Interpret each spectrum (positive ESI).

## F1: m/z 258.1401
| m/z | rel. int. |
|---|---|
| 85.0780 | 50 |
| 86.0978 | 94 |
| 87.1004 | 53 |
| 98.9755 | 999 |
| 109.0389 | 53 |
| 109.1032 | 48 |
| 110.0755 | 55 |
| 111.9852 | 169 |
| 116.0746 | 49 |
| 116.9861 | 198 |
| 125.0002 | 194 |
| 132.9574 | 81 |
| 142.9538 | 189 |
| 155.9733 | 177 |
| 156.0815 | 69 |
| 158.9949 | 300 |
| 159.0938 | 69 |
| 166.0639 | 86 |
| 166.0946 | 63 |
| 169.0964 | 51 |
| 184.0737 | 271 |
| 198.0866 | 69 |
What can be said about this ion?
Not annotated. RT 130 s.

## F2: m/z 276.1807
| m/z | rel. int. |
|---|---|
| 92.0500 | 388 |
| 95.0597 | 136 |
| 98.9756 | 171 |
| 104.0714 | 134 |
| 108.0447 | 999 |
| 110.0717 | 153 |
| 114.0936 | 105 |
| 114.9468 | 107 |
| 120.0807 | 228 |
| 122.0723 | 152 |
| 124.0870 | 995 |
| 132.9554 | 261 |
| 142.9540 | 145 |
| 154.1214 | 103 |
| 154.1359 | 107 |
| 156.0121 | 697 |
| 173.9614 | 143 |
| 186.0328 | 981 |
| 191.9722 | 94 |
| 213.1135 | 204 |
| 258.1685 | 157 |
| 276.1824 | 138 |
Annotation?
Fragments with one fitting formula: 104.0714 C4H10NO2+, 95.0597 C5H7N2+. RT 130 s.

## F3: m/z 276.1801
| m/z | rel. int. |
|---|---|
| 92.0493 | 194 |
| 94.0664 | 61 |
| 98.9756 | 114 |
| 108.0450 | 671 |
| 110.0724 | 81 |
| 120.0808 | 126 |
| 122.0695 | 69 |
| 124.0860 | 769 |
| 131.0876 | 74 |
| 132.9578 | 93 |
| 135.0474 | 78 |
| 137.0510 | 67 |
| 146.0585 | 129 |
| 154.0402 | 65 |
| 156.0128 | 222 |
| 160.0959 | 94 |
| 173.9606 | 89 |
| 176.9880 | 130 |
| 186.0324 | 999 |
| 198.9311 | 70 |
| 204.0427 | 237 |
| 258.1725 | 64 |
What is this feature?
Fragments with one fitting formula: 120.0808 C8H10N+. RT 132 s.

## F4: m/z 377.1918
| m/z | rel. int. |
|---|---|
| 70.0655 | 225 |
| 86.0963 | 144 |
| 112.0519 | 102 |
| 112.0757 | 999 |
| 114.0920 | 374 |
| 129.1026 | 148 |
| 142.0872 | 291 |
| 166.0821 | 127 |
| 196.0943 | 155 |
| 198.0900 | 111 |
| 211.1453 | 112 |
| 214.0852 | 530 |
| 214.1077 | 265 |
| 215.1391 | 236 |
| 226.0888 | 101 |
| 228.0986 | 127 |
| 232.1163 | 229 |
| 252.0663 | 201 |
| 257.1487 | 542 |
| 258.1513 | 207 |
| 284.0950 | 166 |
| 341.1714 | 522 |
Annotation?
C16H29N2O8+; most likely C16H28N2O8 as [M+H]+. No structure assigned. Class: Carboxylic acids and derivatives. A better scan would help confirm this. RT 140 s.
Annotated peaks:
- 341.1714 = C16H25N2O6+ loss of 2 H2O
- 257.1487 = C12H21N2O4+ loss of C4H8O4
- 232.1163 = C10H18NO5+ loss of C6H11NO3
- 228.0986 = C11H16O5+•
- 215.1391 = C10H19N2O3+ loss of C6H10O5
- 214.1077 = C10H16NO4+ loss of C6H13NO4
- 214.0852 = C13H12NO2+ loss of C3H17NO6
- 211.1453 = C11H19N2O2+ loss of C5H10O6
- 198.0900 = C13H12NO+ loss of C3H17NO7
- 129.1026 = C6H13N2O+
- 114.0920 = C6H12NO+
- 112.0757 = C6H10NO+
- 86.0963 = C5H12N+
- 70.0655 = C4H8N+
Chance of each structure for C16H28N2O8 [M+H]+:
- CC(C)C(NC(=O)C1CCCN1CC1(O)OC(CO)C(O)C1O)C(=O)O (in silico) 0.10
- CC(C)C(NC(=O)C1CCCN1CC(=O)C(O)C(O)C(O)CO)C(=O)O (in silico) 0.06
- other 0.84

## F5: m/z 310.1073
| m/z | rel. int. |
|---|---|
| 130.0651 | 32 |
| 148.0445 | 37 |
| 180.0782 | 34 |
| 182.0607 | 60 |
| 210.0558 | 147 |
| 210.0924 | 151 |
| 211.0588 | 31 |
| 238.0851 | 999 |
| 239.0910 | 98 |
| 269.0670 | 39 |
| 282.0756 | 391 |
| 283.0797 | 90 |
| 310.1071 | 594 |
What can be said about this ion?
Ion formula probably C18H16NO4+. RT 142 s.
Annotated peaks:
- 310.1071 = C18H16NO4+ (precursor)
- 282.0756 = C16H12NO4+ loss of C2H4
- 238.0851 = C15H12NO2+ loss of C3H4O2
- 210.0924 = C14H12NO+ loss of C4H4O3
- 210.0558 = C13H8NO2+ loss of C5H8O2
- 182.0607 = C12H8NO+ loss of C6H8O3

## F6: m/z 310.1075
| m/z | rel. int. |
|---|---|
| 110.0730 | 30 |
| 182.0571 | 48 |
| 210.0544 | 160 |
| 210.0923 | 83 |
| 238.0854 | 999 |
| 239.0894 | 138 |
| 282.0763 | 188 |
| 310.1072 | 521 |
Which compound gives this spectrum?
Ion formula probably C18H16NO4+. RT 143 s.
Annotated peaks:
- 310.1072 = C18H16NO4+ (precursor)
- 282.0763 = C16H12NO4+ loss of C2H4
- 238.0854 = C15H12NO2+ loss of C3H4O2
- 210.0923 = C14H12NO+ loss of C4H4O3
- 210.0544 = C13H8NO2+ loss of C5H8O2

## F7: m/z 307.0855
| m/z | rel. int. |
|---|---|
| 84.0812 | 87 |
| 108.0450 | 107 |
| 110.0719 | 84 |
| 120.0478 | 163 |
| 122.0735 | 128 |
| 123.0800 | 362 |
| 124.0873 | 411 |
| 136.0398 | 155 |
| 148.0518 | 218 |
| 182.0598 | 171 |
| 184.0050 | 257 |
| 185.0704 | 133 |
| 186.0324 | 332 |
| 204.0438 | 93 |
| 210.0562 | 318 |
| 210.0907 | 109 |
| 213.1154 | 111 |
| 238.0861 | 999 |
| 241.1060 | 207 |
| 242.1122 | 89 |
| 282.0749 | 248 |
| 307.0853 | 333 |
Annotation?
Tentatively Cc1cc(C)nc(NS(=O)(=O)c2ccc(NC=O)cc2)n1 (C13H14N4O3S, [M+H]+). RT 144 s.
Annotated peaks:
- 307.0853 = C13H15N4O3S+ (precursor)
- 238.0861 = C13H10N4O+•
- 210.0907 = C12H10N4+•
- 210.0562 = C8H10N4OS+•
- 204.0438 = C6H10N3O3S+ loss of C7H5N
- 186.0324 = C6H8N3O2S+ loss of C7H7NO
- 148.0518 = C9H8O2+•
- 136.0398 = C7H6NO2+ loss of C6H9N3OS
- 124.0873 = C6H10N3+ loss of C7H5NO3S
- 123.0800 = C8H11O+ loss of C5H4N4O2S
- 120.0478 = C4H10NOS+ loss of C9H5N3O2
- 110.0719 = C5H8N3+ loss of C8H7NO3S
- 108.0450 = C6H6NO+ loss of C7H9N3O2S
- 84.0812 = C5H10N+
Chance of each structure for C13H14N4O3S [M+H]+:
- Cc1cc(C)nc(NS(=O)(=O)c2ccc(NC=O)cc2)n1 0.53
- formylsulfamethin, Cc1cc(NS(=O)(=O)c2ccc(NC=O)cc2)nc(C)n1 0.03
- other 0.44

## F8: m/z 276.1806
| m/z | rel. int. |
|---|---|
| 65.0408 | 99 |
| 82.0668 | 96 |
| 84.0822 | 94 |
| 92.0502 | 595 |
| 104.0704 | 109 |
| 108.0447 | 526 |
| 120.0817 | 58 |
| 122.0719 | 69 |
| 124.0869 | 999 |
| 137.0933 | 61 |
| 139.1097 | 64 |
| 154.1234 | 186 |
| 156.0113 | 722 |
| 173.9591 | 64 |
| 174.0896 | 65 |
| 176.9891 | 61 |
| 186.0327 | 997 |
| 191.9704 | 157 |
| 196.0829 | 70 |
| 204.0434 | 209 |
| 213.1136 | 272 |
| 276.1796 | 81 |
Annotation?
Fragments with one fitting formula: 154.1234 C9H16NO+, 120.0817 C8H10N+, 104.0704 C4H10NO2+, 92.0502 C6H6N+. RT 145 s.

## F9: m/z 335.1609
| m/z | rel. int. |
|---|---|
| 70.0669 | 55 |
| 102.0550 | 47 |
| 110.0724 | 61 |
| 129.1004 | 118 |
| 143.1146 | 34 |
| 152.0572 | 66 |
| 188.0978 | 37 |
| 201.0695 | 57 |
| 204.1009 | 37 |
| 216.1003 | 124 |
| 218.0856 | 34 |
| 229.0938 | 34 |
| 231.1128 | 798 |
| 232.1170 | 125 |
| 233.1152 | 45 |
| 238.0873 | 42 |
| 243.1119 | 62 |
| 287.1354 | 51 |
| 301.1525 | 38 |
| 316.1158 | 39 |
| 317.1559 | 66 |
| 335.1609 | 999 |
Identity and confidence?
Fragments with one fitting formula: 102.0550 C4H8NO2+. Formula candidates: C17H23N2O5+ (score 0.11, explains 66%). RT 145 s.

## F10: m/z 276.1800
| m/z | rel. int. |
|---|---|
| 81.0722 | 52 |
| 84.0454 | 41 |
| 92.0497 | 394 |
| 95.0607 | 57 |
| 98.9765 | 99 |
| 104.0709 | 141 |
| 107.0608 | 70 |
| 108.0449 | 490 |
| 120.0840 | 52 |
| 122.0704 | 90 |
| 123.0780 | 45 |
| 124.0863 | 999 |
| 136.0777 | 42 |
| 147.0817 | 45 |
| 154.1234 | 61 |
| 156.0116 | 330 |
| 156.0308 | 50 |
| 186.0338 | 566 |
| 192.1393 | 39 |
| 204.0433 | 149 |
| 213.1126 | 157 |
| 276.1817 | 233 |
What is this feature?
Fragments with one fitting formula: 154.1234 C9H16NO+, 124.0863 C6H10N3+, 104.0709 C4H10NO2+, 95.0607 C5H7N2+, 92.0497 C6H6N+. RT 146 s.

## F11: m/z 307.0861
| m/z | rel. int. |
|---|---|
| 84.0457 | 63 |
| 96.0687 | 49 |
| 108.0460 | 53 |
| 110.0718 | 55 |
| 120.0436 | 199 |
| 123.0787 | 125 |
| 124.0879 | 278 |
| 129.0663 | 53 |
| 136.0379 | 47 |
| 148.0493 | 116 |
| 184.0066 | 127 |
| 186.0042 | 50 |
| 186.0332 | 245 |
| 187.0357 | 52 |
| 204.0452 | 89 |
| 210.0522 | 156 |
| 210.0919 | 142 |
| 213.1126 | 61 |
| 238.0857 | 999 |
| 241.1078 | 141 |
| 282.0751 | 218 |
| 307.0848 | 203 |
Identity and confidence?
Tentatively Cc1cc(C)nc(NS(=O)(=O)c2ccc(NC=O)cc2)n1 (C13H14N4O3S, [M+H]+). RT 147 s.
Annotated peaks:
- 307.0848 = C13H15N4O3S+ (precursor)
- 241.1078 = C13H13N4O+ loss of H2O2S
- 238.0857 = C13H10N4O+•
- 213.1126 = C12H13N4+ loss of CH2O3S
- 210.0522 = C11H6N4O+•
- 186.0332 = C6H8N3O2S+ loss of C7H7NO
- 184.0066 = C7H6NO3S+ loss of C6H9N3
- 148.0493 = C7H6N3O+ loss of C6H9NO2S
- 129.0663 = C5H9N2O2+ loss of C8H6N2OS
- 123.0787 = C6H9N3+•
- 120.0436 = C7H6NO+ loss of C6H9N3O2S
- 110.0718 = C5H8N3+ loss of C8H7NO3S
Chance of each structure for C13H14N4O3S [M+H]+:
- Cc1cc(C)nc(NS(=O)(=O)c2ccc(NC=O)cc2)n1 0.54
- formylsulfamethin, Cc1cc(NS(=O)(=O)c2ccc(NC=O)cc2)nc(C)n1 0.03
- other 0.43

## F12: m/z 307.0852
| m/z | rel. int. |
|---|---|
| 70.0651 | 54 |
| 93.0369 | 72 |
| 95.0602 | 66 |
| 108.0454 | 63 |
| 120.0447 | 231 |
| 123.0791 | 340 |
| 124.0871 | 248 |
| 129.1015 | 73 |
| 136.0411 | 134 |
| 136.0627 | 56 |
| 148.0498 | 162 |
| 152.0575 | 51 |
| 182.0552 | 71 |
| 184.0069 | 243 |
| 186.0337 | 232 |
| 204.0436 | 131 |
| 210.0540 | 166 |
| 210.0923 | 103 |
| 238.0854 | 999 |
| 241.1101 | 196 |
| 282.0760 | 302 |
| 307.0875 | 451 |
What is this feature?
Tentatively Cc1cc(C)nc(NS(=O)(=O)c2ccc(NC=O)cc2)n1 (C13H14N4O3S, [M+H]+). RT 148 s.
Annotated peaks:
- 307.0875 = C13H15N4O3S+ (precursor)
- 282.0760 = C11H14N4O3S+•
- 238.0854 = C13H10N4O+•
- 204.0436 = C6H10N3O3S+ loss of C7H5N
- 186.0337 = C6H8N3O2S+ loss of C7H7NO
- 184.0069 = C7H6NO3S+ loss of C6H9N3
- 182.0552 = C7H8N3O3+ loss of C6H7NS
- 148.0498 = C7H6N3O+ loss of C6H9NO2S
- 124.0871 = C6H10N3+ loss of C7H5NO3S
- 123.0791 = C6H9N3+•
- 120.0447 = C7H6NO+ loss of C6H9N3O2S
- 95.0602 = C5H7N2+
- 93.0369 = C3H9OS+
- 70.0651 = C4H8N+
Chance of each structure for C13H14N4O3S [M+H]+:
- Cc1cc(C)nc(NS(=O)(=O)c2ccc(NC=O)cc2)n1 0.54
- formylsulfamethin, Cc1cc(NS(=O)(=O)c2ccc(NC=O)cc2)nc(C)n1 0.03
- other 0.43

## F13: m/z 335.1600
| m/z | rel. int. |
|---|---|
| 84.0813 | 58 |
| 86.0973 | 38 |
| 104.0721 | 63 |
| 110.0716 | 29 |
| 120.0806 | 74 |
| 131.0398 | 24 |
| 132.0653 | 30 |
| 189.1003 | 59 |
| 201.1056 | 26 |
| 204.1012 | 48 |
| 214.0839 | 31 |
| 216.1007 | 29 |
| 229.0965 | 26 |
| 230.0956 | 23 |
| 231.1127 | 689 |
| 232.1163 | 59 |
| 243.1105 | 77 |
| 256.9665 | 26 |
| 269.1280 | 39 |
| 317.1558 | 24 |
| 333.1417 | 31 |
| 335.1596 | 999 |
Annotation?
Formula candidates: C17H23N2O5+ (score 0.53, explains 77%). The first would be C17H22N2O5 as [M+H]+. If C17H23N2O5+: fragment formulas: 269.1280 C16H17N2O2+, 231.1127 C13H15N2O2+, 216.1007 C13H14NO2+, 204.1012 C12H14NO2+, 132.0653 C5H10NO3+, 120.0806 C8H10N+, 86.0973 C5H12N+, 84.0813 C5H10N+. RT 150 s.

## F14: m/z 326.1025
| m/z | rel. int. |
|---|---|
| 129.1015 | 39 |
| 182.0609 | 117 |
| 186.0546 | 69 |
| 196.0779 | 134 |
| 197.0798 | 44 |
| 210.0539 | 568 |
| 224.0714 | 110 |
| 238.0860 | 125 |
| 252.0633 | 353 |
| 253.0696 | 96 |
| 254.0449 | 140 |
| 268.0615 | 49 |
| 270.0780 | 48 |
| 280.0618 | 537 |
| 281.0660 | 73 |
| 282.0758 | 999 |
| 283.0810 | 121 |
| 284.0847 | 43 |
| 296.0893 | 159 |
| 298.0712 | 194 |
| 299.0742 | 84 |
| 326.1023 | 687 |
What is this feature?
C18H16NO5+; most likely C18H15NO5 as [M+H]+. No structure assigned. RT 152 s.
Annotated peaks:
- 326.1023 = C18H16NO5+ (precursor)
- 298.0712 = C16H12NO5+ loss of C2H4
- 282.0758 = C16H12NO4+ loss of C2H4O
- 280.0618 = C16H10NO4+ loss of C2H6O
- 268.0615 = C15H10NO4+ loss of C3H6O
- 254.0449 = C14H8NO4+ loss of C4H8O
- 238.0860 = C15H12NO2+ loss of C3H4O3
- 224.0714 = C14H10NO2+ loss of C4H6O3
- 210.0539 = C13H8NO2+ loss of C5H8O3
- 186.0546 = C11H8NO2+ loss of C7H8O3
- 182.0609 = C12H8NO+ loss of C6H8O4

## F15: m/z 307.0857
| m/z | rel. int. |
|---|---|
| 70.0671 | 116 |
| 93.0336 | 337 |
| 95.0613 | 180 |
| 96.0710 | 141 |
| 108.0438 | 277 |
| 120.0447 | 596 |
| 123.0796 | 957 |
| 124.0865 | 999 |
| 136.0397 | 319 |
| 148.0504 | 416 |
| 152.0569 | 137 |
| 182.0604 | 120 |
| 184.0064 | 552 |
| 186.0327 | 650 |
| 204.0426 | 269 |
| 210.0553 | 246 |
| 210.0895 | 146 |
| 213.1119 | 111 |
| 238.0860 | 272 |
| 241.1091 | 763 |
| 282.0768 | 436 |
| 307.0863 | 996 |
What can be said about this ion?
Tentatively Cc1cc(C)nc(NS(=O)(=O)c2ccc(NC=O)cc2)n1 (C13H14N4O3S, [M+H]+). Class: Benzene and substituted derivatives. RT 153 s.
Annotated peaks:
- 307.0863 = C13H15N4O3S+ (precursor)
- 282.0768 = C11H14N4O3S+•
- 241.1091 = C13H13N4O+ loss of H2O2S
- 238.0860 = C13H10N4O+•
- 213.1119 = C12H13N4+ loss of CH2O3S
- 210.0895 = C12H10N4+•
- 204.0426 = C6H10N3O3S+ loss of C7H5N
- 186.0327 = C6H8N3O2S+ loss of C7H7NO
- 184.0064 = C7H6NO3S+ loss of C6H9N3
- 152.0569 = C7H8N2O2+•
- 148.0504 = C7H6N3O+ loss of C6H9NO2S
- 136.0397 = C7H6NO2+ loss of C6H9N3OS
- 124.0865 = C6H10N3+ loss of C7H5NO3S
- 123.0796 = C8H11O+ loss of C5H4N4O2S
- 120.0447 = C7H6NO+ loss of C6H9N3O2S
- 108.0438 = C6H6NO+ loss of C7H9N3O2S
- 95.0613 = C5H7N2+
- 93.0336 = C6H5O+
Chance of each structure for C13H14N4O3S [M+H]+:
- Cc1cc(C)nc(NS(=O)(=O)c2ccc(NC=O)cc2)n1 0.55
- formylsulfamethin, Cc1cc(NS(=O)(=O)c2ccc(NC=O)cc2)nc(C)n1 0.03
- other 0.42

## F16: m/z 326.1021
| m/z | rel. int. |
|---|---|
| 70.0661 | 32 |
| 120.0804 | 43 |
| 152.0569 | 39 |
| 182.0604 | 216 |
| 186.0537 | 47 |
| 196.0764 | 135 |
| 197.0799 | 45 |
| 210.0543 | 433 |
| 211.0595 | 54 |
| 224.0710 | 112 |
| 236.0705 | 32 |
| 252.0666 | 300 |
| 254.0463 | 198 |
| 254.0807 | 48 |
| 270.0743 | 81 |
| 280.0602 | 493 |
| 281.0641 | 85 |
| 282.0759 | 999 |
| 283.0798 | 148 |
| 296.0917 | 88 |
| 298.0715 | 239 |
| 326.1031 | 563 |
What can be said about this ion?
C18H16NO5+; most likely C18H15NO5 as [M+H]+. No structure assigned. RT 153 s.
Annotated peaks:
- 326.1031 = C18H16NO5+ (precursor)
- 298.0715 = C16H12NO5+ loss of C2H4
- 296.0917 = C17H14NO4+ loss of CH2O
- 282.0759 = C16H12NO4+ loss of C2H4O
- 280.0602 = C16H10NO4+ loss of C2H6O
- 270.0743 = C15H12NO4+ loss of C3H4O
- 254.0807 = C15H12NO3+ loss of C3H4O2
- 252.0666 = C15H10NO3+ loss of C3H6O2
- 224.0710 = C14H10NO2+ loss of C4H6O3
- 210.0543 = C13H8NO2+ loss of C5H8O3
- 196.0764 = C13H10NO+ loss of C5H6O4
- 186.0537 = C11H8NO2+ loss of C7H8O3
- 182.0604 = C12H8NO+ loss of C6H8O4
- 120.0804 = C8H10N+

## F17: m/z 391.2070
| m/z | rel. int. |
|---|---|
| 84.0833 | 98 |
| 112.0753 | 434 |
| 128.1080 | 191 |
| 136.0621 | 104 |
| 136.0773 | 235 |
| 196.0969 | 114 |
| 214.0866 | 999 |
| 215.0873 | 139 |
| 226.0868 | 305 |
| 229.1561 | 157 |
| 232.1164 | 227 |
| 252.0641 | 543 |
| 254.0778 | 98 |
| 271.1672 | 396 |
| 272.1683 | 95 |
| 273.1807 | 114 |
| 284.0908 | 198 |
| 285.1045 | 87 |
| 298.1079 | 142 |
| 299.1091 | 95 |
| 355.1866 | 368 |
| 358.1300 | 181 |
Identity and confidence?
Ion formula C17H31N2O8+; adduct and structure open. A better scan would help confirm this. RT 155 s.

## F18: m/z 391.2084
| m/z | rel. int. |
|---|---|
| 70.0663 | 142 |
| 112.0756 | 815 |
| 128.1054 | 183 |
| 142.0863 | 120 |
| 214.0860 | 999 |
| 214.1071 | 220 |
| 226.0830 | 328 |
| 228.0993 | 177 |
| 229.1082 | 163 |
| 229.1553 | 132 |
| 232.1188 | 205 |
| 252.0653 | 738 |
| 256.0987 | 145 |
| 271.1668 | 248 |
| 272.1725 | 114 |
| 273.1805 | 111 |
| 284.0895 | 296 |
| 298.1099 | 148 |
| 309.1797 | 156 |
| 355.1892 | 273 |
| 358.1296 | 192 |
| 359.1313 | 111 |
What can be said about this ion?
C17H31N2O8+; most likely C17H30N2O8 as [M+H]+. No structure assigned. A better scan would help confirm this. RT 157 s.
Annotated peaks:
- 309.1797 = C16H25N2O4+ loss of CH6O4
- 273.1805 = C13H25N2O4+ loss of C4H6O4
- 232.1188 = C10H18NO5+ loss of C7H13NO3
- 229.1553 = C11H21N2O3+ loss of C6H10O5
- 229.1082 = C11H17O5+ loss of C6H14N2O3
- 228.0993 = C11H16O5+•
- 226.0830 = C11H14O5+•
- 214.1071 = C10H16NO4+ loss of C7H15NO4
- 214.0860 = C13H12NO2+ loss of C4H19NO6
- 142.0863 = C7H12NO2+
- 112.0756 = C6H10NO+

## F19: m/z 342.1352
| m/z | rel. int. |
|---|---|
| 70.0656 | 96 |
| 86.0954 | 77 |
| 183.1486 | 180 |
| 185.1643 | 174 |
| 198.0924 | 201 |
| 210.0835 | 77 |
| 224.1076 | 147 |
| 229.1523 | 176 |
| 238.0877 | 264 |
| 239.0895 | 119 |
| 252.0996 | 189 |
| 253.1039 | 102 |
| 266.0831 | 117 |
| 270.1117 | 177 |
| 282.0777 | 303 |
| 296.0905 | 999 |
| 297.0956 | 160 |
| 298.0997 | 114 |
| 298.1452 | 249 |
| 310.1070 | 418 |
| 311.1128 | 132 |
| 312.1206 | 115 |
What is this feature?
Ion formula probably C19H20NO5+. A better scan would help confirm this. RT 157 s.
Annotated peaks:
- 312.1206 = C18H18NO4+ loss of CH2O
- 310.1070 = C18H16NO4+ loss of CH4O
- 298.1452 = C18H20NO3+ loss of CO2
- 296.0905 = C17H14NO4+ loss of C2H6O
- 270.1117 = C16H16NO3+ loss of C3H4O2
- 252.0996 = C13H16O5+•
- 224.1076 = C15H14NO+ loss of C4H6O4
- 198.0924 = C13H12NO+ loss of C6H8O4
- 86.0954 = C5H12N+
- 70.0656 = C4H8N+

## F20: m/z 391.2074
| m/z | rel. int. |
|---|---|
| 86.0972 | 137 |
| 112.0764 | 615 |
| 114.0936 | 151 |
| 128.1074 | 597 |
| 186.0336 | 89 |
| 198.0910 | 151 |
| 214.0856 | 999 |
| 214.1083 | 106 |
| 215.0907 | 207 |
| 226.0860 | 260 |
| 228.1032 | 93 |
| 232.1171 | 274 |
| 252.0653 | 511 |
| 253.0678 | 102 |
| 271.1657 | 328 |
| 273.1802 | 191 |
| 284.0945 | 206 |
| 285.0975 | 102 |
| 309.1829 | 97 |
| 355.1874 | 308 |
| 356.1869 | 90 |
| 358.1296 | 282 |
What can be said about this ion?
C17H31N2O8+; most likely C17H30N2O8 as [M+H]+. No structure assigned. Class: Carboxylic acids and derivatives. A better scan would help confirm this. RT 159 s.
Annotated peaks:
- 355.1874 = C17H27N2O6+ loss of 2 H2O
- 273.1802 = C13H25N2O4+ loss of C4H6O4
- 271.1657 = C13H23N2O4+ loss of C4H8O4
- 232.1171 = C10H18NO5+ loss of C7H13NO3
- 228.1032 = C14H14NO2+ loss of C3H17NO6
- 214.1083 = C10H16NO4+ loss of C7H15NO4
- 214.0856 = C13H12NO2+ loss of C4H19NO6
- 198.0910 = C13H12NO+ loss of C4H19NO7
- 128.1074 = C7H14NO+
- 112.0764 = C6H10NO+
- 86.0972 = C5H12N+

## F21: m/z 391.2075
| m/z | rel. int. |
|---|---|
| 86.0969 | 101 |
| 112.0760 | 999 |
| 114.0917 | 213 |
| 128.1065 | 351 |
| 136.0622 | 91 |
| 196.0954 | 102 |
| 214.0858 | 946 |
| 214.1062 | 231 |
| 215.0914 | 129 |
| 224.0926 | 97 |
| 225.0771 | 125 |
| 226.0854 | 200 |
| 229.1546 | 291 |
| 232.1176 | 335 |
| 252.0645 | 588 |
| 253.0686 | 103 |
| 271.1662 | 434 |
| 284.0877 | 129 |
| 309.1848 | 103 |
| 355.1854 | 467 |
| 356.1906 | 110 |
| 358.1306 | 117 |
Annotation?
C17H31N2O8+; most likely C17H30N2O8 as [M+H]+. No structure assigned. A better scan would help confirm this. RT 161 s.
Annotated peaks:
- 355.1854 = C17H27N2O6+ loss of 2 H2O
- 271.1662 = C13H23N2O4+ loss of C4H8O4
- 232.1176 = C10H18NO5+ loss of C7H13NO3
- 229.1546 = C11H21N2O3+ loss of C6H10O5
- 214.1062 = C10H16NO4+ loss of C7H15NO4
- 214.0858 = C13H12NO2+ loss of C4H19NO6
- 196.0954 = C10H14NO3+ loss of C7H17NO5
- 128.1065 = C7H14NO+
- 114.0917 = C6H12NO+
- 112.0760 = C6H10NO+
- 86.0969 = C5H12N+

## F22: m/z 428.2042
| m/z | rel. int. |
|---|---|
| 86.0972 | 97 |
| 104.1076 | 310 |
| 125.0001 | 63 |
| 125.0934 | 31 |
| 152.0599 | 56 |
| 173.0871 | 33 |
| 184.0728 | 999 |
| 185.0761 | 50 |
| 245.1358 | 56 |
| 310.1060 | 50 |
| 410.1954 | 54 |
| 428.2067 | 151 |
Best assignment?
Probably LPC 9:1;O2, C17H34NO9P, as [M+H]+. RT 166 s.
Annotated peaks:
- 428.2067 = C17H35NO9P+ (precursor)
- 410.1954 = C17H33NO8P+ loss of H2O
- 310.1060 = C11H21NO7P+ loss of C6H14O2
- 125.0001 = C2H6O4P+
- 104.1076 = C5H14NO+
- 86.0972 = C5H12N+

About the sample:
Acquired on: impact
Run details: medium: Soothill artificial sputum medium; run type: medium control; time: 72 h; setting: static 24-well plate, 37 C
Data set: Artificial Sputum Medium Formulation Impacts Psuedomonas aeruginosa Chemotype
